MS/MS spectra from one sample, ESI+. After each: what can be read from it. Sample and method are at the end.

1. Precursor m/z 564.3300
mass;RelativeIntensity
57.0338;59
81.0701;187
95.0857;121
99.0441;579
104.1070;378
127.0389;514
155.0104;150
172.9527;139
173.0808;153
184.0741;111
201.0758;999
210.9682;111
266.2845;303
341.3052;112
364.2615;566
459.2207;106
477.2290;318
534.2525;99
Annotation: Tentatively the lipid PE O-22:3;O2 (C27H50NO9P, [M+H]+). Confidence 0.62. Retention time: 7.0 min.

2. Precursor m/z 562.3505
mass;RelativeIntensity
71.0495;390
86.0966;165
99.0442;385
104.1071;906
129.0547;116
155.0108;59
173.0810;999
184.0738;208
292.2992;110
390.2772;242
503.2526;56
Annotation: Fragments with one fitting formula: 173.0810 C8H13O4+, 129.0547 C6H9O3+, 104.1071 C5H14NO+, 99.0442 C5H7O2+, 86.0966 C5H12N+, 71.0495 C4H7O+. Possible markers: 104.1071 (choline). Tentative formulas, best first: C28H53NO8P+, score 0.51. Top candidate: [M+H]+ of C28H52NO8P. Retention time: 6.9 min.

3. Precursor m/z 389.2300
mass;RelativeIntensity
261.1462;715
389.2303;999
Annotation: Ion formula probably C21H34NaO5+. Confidence 0.69. Retention time: 6.4 min.

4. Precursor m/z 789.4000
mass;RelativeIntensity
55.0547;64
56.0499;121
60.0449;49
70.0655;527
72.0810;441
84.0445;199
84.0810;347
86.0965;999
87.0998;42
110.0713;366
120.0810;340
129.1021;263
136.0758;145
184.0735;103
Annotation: Fragments with one fitting formula: 129.1021 C6H13N2O+, 120.0810 C8H10N+, 110.0713 C5H8N3+, 86.0965 C5H12N+, 84.0810 C5H10N+, 84.0445 C4H6NO+, 72.0810 C4H10N+, 70.0655 C4H8N+. Possible markers: 120.0810 (phenylalanine immonium), 110.0713 (histidine immonium), 84.0810 (lysine or pipecolate immonium). Retention time: 5.7 min.

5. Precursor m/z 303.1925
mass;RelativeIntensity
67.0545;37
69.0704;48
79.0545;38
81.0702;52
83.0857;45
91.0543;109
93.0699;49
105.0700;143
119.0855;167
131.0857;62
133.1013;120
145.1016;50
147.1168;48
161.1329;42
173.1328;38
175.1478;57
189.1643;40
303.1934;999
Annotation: Likely formula C17H28O3 ([M+Na]+, ion C17H28NaO3+). Confidence 0.75. Retention time: 6.2 min.

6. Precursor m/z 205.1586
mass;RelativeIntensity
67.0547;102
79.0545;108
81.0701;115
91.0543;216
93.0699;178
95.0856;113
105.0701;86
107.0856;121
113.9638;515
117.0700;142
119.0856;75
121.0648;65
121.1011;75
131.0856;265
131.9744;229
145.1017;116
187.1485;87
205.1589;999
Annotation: Precursor loses H2O to 187.1485. Ion formula C14H21O+; adduct and structure open. Confidence 1.00. Retention time: 6.8 min.

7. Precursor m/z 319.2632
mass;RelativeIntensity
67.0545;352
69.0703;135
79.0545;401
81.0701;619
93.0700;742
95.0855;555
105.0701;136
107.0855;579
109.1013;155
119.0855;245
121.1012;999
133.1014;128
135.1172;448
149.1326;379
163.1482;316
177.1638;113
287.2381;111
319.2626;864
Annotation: Precursor loses CH4O to 287.2381. Assigned ions: 121.1012 C9H13+, 93.0700 C7H9+. Tentatively the lipid FA 20:3;O methyl ester (C21H36O3, [M+H-H2O]+). Confidence 0.71. Retention time: 7.6 min.

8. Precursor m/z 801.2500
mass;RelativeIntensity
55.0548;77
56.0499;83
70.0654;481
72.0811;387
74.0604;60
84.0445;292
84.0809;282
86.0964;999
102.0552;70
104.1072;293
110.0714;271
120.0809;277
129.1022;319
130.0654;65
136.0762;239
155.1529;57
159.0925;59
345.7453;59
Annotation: Fragments with one fitting formula: 129.1022 C6H13N2O+, 120.0809 C8H10N+, 104.1072 C5H14NO+, 86.0964 C5H12N+, 84.0809 C5H10N+, 84.0445 C4H6NO+, 72.0811 C4H10N+, 70.0654 C4H8N+. Possible markers: 120.0809 (phenylalanine immonium), 104.1072 (choline), 86.0964 (leucine or isoleucine immonium). Retention time: 5.8 min.

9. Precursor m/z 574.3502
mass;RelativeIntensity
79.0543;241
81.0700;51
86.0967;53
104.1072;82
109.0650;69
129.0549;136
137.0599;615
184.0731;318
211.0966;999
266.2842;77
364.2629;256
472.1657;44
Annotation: Fragments with one fitting formula: 137.0599 C8H9O2+, 129.0549 C6H9O3+, 109.0650 C7H9O+, 104.1072 C5H14NO+, 86.0967 C5H12N+, 81.0700 C6H9+, 79.0543 C6H7+. Retention time: 6.7 min.

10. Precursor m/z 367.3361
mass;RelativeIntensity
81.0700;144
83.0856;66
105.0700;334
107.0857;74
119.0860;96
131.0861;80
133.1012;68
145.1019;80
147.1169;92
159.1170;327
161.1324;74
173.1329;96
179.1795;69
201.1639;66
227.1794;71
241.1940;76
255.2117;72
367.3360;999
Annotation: Likely formula C27H46O2 ([M+H-2H2O]+, ion C27H43+). Likely class: Steroids and steroid derivatives. Confidence 0.78. Retention time: 9.2 min.
Structure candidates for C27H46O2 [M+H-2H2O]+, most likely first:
- 0.14 5Alpha-Cholestan-3Beta-Ol-6-One, CC(C)CCCC(C)C1CCC2C3CC(=O)C4CC(O)CCC4(C)C3CCC12C
- 0.10 7alpha-Hydroxycholesterol, CC(C)CCCC(C)C1CCC2C3C(O)C=C4CC(O)CCC4(C)C3CCC12C
- 0.09 CC(C)CCCC(C)C1CCC2C3C=CC4(O)CC(O)CCC4(C)C3CCC12C
- 0.08 4beta-hydroxy-cholesterol (LMST01010014), CC(C)CCCC(C)C1CCC2C3CC=C4C(O)C(O)CCC4(C)C3CCC12C
- 0.59 other

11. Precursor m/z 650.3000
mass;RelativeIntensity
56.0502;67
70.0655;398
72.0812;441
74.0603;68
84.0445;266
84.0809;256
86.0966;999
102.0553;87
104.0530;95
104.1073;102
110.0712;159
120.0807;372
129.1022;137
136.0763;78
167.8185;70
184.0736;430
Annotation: Fragments with one fitting formula: 129.1022 C6H13N2O+, 120.0807 C8H10N+, 110.0712 C5H8N3+, 86.0966 C5H12N+, 84.0809 C5H10N+, 84.0445 C4H6NO+, 72.0812 C4H10N+, 70.0655 C4H8N+. Possible markers: 120.0807 (phenylalanine immonium), 110.0712 (histidine immonium), 84.0809 (lysine or pipecolate immonium). Retention time: 6.2 min.

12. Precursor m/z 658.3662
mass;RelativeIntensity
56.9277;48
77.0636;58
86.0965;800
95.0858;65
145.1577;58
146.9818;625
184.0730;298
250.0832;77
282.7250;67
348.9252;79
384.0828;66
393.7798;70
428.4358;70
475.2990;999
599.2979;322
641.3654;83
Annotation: Peaks explained: 475.2990 C28H44O4P+, 86.0965 C5H12N+. Ion formula probably C31H58NNaO10P+. Retention time: 7.0 min.

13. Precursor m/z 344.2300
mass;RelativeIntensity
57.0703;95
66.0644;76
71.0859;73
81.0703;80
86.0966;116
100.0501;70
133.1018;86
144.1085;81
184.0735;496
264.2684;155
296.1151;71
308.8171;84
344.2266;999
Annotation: Fragments with one fitting formula: 133.1018 C10H13+, 100.0501 C3H6N3O+, 86.0966 C5H12N+, 81.0703 C6H9+, 71.0859 C5H11+, 57.0703 C4H9+. Retention time: 6.8 min.

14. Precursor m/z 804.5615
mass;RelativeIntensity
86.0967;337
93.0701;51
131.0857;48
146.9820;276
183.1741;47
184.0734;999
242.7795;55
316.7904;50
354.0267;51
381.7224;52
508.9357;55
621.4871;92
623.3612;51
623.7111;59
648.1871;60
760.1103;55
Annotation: Fragments with one fitting formula: 93.0701 C7H9+, 86.0967 C5H12N+. Retention time: 7.7 min.

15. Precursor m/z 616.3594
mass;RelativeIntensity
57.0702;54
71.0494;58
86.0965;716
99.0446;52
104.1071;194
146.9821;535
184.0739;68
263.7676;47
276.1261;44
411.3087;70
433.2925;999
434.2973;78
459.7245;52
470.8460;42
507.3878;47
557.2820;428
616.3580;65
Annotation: Tentatively the lipid PC 21:1;O (C29H56NO9P, [M+Na]+). Confidence 0.58. Retention time: 6.6 min.

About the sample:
Organism: Mus musculus
Instrument: Q Exactive
Run details: material: colon; method: reverse phase C18, positive ESI, Q Exactive; extract: methanol-water (1:1)
Data set: ABX 3D Mouse Plates 1-16
